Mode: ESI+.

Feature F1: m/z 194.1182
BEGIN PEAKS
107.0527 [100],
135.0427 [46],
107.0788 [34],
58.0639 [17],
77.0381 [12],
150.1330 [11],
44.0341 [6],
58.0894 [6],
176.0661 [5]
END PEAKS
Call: Ion formula C11H16NO2+; adduct and structure open. A better scan would help confirm this. Some main peaks are unassigned, so the spectrum may be mixed. Retention time: 0.3 min.

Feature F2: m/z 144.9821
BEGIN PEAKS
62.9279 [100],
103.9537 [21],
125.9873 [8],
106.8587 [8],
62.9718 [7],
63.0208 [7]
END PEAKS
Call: Likely inorganic or metal-containing ion. A better scan would help confirm this. Confidence 0.76. Retention time: 0.1 min.

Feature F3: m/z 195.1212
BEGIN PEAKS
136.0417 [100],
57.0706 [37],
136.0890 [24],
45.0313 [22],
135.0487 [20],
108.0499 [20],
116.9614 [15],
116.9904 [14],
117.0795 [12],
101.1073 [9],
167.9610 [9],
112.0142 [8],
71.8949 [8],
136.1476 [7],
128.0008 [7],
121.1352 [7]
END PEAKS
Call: Ion formula probably C11H16NO2+. What was isolated is the M+1 isotope of that ion. Retention time: 0.1 min.

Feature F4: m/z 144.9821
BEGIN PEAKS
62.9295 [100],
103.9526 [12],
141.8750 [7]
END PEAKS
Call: Ion formula probably C2H7ClO3P+. Some main peaks are unassigned, so the spectrum may be mixed. Retention time: 0.9 min.

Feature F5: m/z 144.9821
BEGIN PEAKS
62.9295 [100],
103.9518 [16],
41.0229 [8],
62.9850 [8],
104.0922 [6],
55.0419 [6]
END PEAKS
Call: Likely inorganic or metal-containing ion. Confidence 0.80. Retention time: 0.3 min.

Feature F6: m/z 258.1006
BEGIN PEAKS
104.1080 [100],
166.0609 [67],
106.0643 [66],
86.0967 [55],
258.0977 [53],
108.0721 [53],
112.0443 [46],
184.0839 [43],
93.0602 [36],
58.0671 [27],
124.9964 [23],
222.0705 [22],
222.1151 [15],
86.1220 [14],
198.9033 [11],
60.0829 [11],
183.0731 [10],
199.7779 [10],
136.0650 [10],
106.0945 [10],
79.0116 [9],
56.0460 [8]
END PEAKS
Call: Fragments with one fitting formula: 104.1080 C5H14NO+, 86.0967 C5H12N+. Often a marker: 104.1080 (choline), 86.0967 (leucine or isoleucine immonium); isomers are possible. No confident formula. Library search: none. Retention time: 0.5 min.

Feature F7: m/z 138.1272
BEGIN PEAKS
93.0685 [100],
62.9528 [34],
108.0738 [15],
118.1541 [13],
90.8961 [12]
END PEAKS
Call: Ion formula probably C9H16N+. A better scan would help confirm this. Retention time: 0.3 min.

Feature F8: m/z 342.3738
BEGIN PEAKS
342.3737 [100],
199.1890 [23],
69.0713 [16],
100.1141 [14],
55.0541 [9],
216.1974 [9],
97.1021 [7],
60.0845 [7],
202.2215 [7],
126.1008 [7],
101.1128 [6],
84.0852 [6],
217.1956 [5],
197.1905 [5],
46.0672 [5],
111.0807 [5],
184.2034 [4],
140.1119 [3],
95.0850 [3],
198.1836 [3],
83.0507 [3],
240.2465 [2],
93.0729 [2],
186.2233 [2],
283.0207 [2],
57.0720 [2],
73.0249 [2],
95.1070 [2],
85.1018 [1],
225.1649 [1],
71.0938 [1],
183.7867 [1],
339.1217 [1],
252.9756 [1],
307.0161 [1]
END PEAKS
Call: Ion formula probably C22H48NO+. This spectrum alone may not be enough to confirm it. Retention time: 0.8 min.

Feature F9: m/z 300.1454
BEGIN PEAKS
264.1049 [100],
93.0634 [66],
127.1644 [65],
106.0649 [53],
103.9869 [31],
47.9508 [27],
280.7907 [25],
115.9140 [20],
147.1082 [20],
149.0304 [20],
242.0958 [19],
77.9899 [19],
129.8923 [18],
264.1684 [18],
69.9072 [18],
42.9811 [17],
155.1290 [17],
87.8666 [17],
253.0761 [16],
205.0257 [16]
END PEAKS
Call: Mass differences fit HCl to 264.1684. Fragments with one fitting formula: 106.0649 C7H8N+. No confident formula. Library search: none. Retention time: 0.3 min.

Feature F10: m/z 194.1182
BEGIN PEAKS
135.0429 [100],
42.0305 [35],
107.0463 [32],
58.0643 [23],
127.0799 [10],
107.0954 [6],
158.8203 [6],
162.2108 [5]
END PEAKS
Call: Ion formula probably C11H16NO2+. This spectrum alone may not be enough to confirm it. Retention time: 0.7 min.

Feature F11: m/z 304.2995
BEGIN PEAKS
91.0539 [100] C7H7+,
304.2981 [21] C21H38N+ precursor,
212.2353 [16],
58.0642 [10] C3H8N+,
91.1153 [5],
44.0486 [4] C2H6N+
END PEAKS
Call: Ion formula probably C21H38N+. This spectrum alone may not be enough to confirm it. Confidence 0.61. Retention time: 1.1 min.
Possible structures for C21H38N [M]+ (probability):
Benzododecinium, CCCCCCCCCCCC[N+](C)(C)Cc1ccccc1 (0.47)
other (0.53)

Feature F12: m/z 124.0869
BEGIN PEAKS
42.0346 [100] C2H4N+ (C4H6N2 lost),
83.0586 [19],
83.1029 [7]
END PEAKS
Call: Tentatively 3,3'-Iminobispropanenitrile, N#CCCNCCC#N (C6H9N3, [M+H]+). Class: Organonitrogen compounds. Confidence 0.68. Retention time: 0.8 min.
Possible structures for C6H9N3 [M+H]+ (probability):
3,3'-Iminobispropanenitrile, N#CCCNCCC#N (0.68)
2,5-dimethylpyrimidin-4-amine, Cc1ncc(C)c(N)n1 (0.09)
other (0.23)

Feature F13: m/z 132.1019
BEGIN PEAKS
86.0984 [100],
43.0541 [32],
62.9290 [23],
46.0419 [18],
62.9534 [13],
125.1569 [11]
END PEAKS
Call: Ion formula C6H14NO2+; adduct and structure open. Retention time: 0.6 min.

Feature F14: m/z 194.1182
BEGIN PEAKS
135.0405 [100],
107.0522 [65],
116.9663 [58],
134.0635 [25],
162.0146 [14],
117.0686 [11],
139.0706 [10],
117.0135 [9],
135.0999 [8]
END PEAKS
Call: Ion formula C11H16NO2+; adduct and structure open. Some main peaks are unassigned, so the spectrum may be mixed. Retention time: 0.1 min.

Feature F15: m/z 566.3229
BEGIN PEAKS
507.2496 [100] C25H41NaO7P+ (C3H9N lost),
104.1053 [35],
566.3286 [24] C28H50NNaO7P+ precursor,
383.2567 [8],
508.2440 [7] C24H40NNaO7P+ (C4H10 lost),
507.3667 [6]
END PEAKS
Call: Probably LPC 20:4, C28H50NO7P, as [M+Na]+. Confidence 0.86. Retention time: 1.3 min.

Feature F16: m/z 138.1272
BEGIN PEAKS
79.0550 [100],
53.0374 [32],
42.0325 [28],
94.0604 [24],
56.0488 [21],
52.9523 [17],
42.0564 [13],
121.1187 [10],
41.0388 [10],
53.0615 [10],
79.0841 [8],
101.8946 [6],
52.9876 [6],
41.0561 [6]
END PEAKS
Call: Fragments with one fitting formula: 79.0550 C6H7+, 56.0488 C3H6N+, 41.0388 C3H5+. No confident formula. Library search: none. Retention time: 1.0 min.

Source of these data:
Sample origin: Canis lupus familiaris
This injection: material: duodenum contents (pooled); method: LC-QTOF CSH column, positive mode, MS/MS
Project: Metabolomics Workbench ST000328 - GNPS - Primary metabolites at different points along dog gastrointestinal tract (CSH chromatography)
Keywords: Metabolomics Workbench, ST000328, Metabolomics
